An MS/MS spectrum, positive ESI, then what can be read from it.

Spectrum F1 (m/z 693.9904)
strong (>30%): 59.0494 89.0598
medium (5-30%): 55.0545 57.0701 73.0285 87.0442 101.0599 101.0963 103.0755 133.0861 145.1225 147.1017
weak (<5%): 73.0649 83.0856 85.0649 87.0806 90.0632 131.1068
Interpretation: By mass alone: 89.0598 C4H9O2+, 59.0494 C3H7O+, 57.0701 C4H9+. No confident formula. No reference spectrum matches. RT = 20.2 min

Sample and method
Acquired on: Q Exactive HF
Preparation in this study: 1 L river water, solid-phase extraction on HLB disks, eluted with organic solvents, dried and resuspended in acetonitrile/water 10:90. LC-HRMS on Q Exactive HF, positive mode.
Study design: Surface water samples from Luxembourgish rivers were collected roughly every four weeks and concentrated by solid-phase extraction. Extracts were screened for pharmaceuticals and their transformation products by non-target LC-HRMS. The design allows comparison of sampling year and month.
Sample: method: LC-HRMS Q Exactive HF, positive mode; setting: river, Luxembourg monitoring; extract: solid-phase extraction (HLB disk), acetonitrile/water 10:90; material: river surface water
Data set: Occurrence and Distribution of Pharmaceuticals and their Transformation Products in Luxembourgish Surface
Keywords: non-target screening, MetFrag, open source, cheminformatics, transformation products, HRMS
